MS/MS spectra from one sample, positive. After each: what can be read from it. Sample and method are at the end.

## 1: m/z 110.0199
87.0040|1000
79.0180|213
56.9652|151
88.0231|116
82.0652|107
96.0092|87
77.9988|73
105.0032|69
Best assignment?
Likely magnesium adduct ion: MgC2H4N3O+. A better scan would help confirm this. Estimated probability 0.89. Eluted at 111 s.

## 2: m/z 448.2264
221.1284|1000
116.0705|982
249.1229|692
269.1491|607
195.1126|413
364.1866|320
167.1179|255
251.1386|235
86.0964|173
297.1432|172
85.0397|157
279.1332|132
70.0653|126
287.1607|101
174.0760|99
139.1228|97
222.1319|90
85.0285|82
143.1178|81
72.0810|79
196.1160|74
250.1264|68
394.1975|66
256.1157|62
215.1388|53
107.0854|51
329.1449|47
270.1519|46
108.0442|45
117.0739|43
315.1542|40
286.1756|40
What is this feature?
Ion C19H34N3O9+, likely [M+H]+ of C19H33N3O9; structure open. Estimated probability 0.78. Eluted at 112 s.
Chance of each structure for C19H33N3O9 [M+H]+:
CC(C)CC(NC(=O)CNCC(=O)C(O)C(O)C(O)CO)C(=O)N1CCCC1C(=O)O (in silico) 0.12
CCC(C)C(NC(=O)CNCC(=O)C(O)C(O)C(O)CO)C(=O)N1CCCC1C(=O)O (in silico) 0.05
something else 0.83

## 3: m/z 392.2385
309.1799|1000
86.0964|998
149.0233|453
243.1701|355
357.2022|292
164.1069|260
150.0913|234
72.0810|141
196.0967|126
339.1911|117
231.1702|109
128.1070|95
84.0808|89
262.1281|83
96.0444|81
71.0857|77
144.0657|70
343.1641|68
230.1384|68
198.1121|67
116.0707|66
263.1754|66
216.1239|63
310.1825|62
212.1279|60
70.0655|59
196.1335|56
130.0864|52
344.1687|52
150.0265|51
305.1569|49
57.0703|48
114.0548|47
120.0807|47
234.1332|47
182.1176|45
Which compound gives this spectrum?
Neutral losses: H2O + NH3 to 357.2022. Low-mass fragments fit 164.1069 C10H14NO+, 150.0913 C9H12NO+, 128.1070 C7H14NO+, 96.0444 C5H6NO+, 86.0964 C5H12N+, 84.0808 C5H10N+, 72.0810 C4H10N+, 71.0857 C5H11+. Commonly read as 86.0964 (leucine or isoleucine immonium), though other structures fit. No confident formula. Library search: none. Eluted at 112 s.

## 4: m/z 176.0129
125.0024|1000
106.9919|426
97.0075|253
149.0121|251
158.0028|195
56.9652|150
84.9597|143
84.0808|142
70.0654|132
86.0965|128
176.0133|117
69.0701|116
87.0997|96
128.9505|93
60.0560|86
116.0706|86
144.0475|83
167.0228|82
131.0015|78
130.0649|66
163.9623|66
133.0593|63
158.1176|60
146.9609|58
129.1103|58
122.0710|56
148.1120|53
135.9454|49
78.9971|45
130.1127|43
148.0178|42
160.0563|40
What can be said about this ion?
Likely calcium adduct ion: CaC6H6N3O+. Estimated probability 0.83. Eluted at 112 s.

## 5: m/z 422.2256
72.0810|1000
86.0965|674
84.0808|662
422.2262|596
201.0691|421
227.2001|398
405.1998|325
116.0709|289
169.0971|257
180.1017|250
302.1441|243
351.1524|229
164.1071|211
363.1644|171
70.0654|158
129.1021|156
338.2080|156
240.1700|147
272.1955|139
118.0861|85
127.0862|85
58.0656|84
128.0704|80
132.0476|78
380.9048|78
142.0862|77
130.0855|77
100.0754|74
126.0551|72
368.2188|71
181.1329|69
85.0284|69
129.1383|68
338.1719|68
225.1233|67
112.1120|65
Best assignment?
Neutral losses: NH3 to 405.1998. Low-mass fragments fit 169.0971 C8H13N2O2+, 164.1071 C10H14NO+, 129.1021 C6H13N2O+, 116.0709 C5H10NO2+, 86.0965 C5H12N+, 84.0808 C5H10N+, 72.0810 C4H10N+, 70.0654 C4H8N+. Commonly read as 86.0965 (leucine or isoleucine immonium), 84.0808 (lysine or pipecolate immonium), 70.0654 (proline immonium), though other structures fit. Formula candidates: C19H33N3NaO6+ 0.55. If right, neutral C19H33N3O6, [M+Na]+. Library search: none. Eluted at 112 s.

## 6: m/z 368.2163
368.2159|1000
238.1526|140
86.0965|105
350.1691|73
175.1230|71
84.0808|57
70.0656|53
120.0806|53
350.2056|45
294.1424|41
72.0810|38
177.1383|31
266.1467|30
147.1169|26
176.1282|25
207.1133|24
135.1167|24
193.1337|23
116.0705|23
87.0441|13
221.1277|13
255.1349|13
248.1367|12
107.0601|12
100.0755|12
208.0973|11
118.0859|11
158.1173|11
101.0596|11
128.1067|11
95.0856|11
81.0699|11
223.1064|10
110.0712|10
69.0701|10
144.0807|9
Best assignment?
Neutral losses: H2O to 350.2056. Tentative composition C16H31N3NaO5+. A better scan would help confirm this. Estimated probability 0.74. Eluted at 113 s.

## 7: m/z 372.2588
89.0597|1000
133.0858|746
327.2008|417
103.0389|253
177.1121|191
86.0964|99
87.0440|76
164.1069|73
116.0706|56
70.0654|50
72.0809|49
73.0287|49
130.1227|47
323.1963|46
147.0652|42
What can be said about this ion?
Neutral losses: C2H7N to 327.2008. Ion C16H38NO8+, likely [M+NH4]+ of C16H34O8; structure open. Estimated probability 0.85. Eluted at 114 s.
Chance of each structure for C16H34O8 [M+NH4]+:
CCOCCOCCOCCOCCOCCOCCOCCO 0.30
CCC(O)COCCOCCOCCOCCOCCOCCO 0.05
something else 0.65

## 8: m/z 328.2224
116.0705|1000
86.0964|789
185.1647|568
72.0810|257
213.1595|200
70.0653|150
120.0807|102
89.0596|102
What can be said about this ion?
Tentatively Leu-Val-Pro, CC(C)CC(N)C(=O)NC(C(=O)N1CCCC1C(=O)O)C(C)C or a related isomer (C16H29N3O4, [M+H]+). Estimated probability 0.52. Eluted at 114 s.
Chance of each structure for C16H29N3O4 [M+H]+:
Ile-Val-Pro, CCC(C)C(N)C(=O)NC(C(=O)N1CCCC1C(=O)O)C(C)C 0.10
Val-Ile-Pro, CCC(C)C(NC(=O)C(N)C(C)C)C(=O)N1CCCC1C(=O)O 0.08
Leu-Val-Pro, CC(C)CC(N)C(=O)NC(C(=O)N1CCCC1C(=O)O)C(C)C 0.06
Val-Leu-Pro, CC(C)CC(NC(=O)C(N)C(C)C)C(=O)N1CCCC1C(=O)O 0.04
something else 0.72

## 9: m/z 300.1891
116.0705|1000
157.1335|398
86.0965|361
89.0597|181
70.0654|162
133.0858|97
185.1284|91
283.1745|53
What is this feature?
Low-mass fragments fit 157.1335 C8H17N2O+, 116.0705 C5H10NO2+, 89.0597 C4H9O2+, 86.0965 C5H12N+, 70.0654 C4H8N+. Commonly read as 89.0597 (polyethylene glycol unit), 86.0965 (leucine or isoleucine immonium), 70.0654 (proline immonium), though other structures fit. No confident formula. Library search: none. Eluted at 114 s.

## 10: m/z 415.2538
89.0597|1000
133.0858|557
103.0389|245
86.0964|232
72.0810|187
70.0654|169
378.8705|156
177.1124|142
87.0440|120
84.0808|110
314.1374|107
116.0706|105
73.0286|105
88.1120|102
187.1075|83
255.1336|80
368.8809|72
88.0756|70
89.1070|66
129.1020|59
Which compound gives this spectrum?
Low-mass fragments fit 116.0706 C5H10NO2+, 103.0389 C4H7O3+, 89.0597 C4H9O2+, 87.0440 C4H7O2+, 86.0964 C5H12N+, 84.0808 C5H10N+, 72.0810 C4H10N+, 70.0654 C4H8N+. Commonly read as 89.0597 (polyethylene glycol unit), 86.0964 (leucine or isoleucine immonium), 70.0654 (proline immonium), though other structures fit. Formula candidates: C19H35N4O6+ 0.08. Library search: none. Eluted at 115 s.

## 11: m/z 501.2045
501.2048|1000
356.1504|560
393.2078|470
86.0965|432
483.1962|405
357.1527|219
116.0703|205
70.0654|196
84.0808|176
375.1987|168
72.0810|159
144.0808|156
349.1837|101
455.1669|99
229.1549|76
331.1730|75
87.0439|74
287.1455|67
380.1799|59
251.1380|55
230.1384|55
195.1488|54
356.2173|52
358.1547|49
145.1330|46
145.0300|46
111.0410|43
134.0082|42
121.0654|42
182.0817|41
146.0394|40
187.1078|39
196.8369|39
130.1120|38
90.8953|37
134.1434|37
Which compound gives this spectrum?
Low-mass fragments fit 144.0808 C10H10N+, 116.0703 C5H10NO2+, 87.0439 C4H7O2+, 86.0965 C5H12N+, 84.0808 C5H10N+, 72.0810 C4H10N+, 70.0654 C4H8N+. Commonly read as 86.0965 (leucine or isoleucine immonium), 84.0808 (lysine or pipecolate immonium), 70.0654 (proline immonium), though other structures fit. Formula candidates: C26H33N2O6S+ 0.76. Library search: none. Eluted at 116 s.

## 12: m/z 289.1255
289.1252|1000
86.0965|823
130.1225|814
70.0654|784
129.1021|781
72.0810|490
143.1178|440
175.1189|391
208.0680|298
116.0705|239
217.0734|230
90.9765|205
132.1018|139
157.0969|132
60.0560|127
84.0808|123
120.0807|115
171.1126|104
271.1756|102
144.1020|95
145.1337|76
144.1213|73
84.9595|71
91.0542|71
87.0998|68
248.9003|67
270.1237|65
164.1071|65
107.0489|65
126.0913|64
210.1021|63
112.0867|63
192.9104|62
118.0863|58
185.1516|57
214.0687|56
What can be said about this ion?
Low-mass fragments fit 143.1178 C7H15N2O+, 132.1018 C6H14NO2+, 130.1225 C7H16NO+, 129.1021 C6H13N2O+, 116.0705 C5H10NO2+, 86.0965 C5H12N+, 72.0810 C4H10N+, 70.0654 C4H8N+. Commonly read as 86.0965 (leucine or isoleucine immonium), 70.0654 (proline immonium), though other structures fit. No confident formula. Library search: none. Eluted at 116 s.

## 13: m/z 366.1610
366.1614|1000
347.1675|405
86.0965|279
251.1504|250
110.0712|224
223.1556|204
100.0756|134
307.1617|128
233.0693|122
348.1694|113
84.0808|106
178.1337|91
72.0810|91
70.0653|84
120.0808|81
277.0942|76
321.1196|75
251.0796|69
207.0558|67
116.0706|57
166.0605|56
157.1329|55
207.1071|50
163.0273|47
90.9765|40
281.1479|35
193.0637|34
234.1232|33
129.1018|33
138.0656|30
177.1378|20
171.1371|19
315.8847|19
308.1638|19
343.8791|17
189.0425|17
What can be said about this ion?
Low-mass fragments fit 120.0808 C8H10N+, 116.0706 C5H10NO2+, 110.0712 C5H8N3+, 100.0756 C5H10NO+, 86.0965 C5H12N+, 84.0808 C5H10N+, 72.0810 C4H10N+, 70.0653 C4H8N+. Commonly read as 120.0808 (phenylalanine immonium), 110.0712 (histidine immonium), 86.0965 (leucine or isoleucine immonium), though other structures fit. No confident formula. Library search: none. Eluted at 116 s.

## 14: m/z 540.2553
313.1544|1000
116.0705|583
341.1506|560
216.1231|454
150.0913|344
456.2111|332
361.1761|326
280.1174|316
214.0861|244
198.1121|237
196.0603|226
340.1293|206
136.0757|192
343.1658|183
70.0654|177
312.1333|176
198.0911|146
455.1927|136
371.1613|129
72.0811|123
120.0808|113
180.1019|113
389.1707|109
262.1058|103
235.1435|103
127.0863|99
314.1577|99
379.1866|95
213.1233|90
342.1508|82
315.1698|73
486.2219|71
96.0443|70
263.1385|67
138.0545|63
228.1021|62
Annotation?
Ion C25H38N3O10+, likely [M+H]+ of C25H37N3O10; structure open. Estimated probability 0.88. Eluted at 117 s.
Chance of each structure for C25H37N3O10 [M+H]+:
CC(C)C(NCC(=O)C(O)C(O)C(O)CO)C(=O)NC(Cc1ccc(O)cc1)C(=O)N1CCCC1C(=O)O (in silico) 0.11
CC(C)C(NC(=O)C(Cc1ccc(O)cc1)NCC(=O)C(O)C(O)C(O)CO)C(=O)N1CCCC1C(=O)O (in silico) 0.06
something else 0.83

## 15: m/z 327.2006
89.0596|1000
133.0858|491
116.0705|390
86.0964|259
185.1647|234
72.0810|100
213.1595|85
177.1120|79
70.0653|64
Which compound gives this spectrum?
Low-mass fragments fit 116.0705 C5H10NO2+, 89.0596 C4H9O2+, 86.0964 C5H12N+, 72.0810 C4H10N+, 70.0653 C4H8N+. Commonly read as 89.0596 (polyethylene glycol unit), 86.0964 (leucine or isoleucine immonium), though other structures fit. No confident formula. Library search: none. Eluted at 117 s.

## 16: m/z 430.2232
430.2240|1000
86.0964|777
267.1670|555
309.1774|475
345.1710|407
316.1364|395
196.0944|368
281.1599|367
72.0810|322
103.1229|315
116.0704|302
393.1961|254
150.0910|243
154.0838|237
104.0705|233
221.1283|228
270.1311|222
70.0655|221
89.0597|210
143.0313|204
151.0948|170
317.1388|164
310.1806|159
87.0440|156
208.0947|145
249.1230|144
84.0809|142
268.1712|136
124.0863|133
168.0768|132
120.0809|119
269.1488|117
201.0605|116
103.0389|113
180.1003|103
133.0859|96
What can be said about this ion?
Tentative composition C18H34N2NaO8+. What was isolated is the M+1 isotope of that ion. Estimated probability 0.67. Eluted at 117 s.

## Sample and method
Sample origin: Homo sapiens
MS platform: Q Exactive
Study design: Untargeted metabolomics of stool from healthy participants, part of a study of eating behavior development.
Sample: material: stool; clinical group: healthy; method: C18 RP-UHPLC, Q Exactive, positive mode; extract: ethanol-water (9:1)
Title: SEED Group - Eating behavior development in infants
Tags: Metabolomics
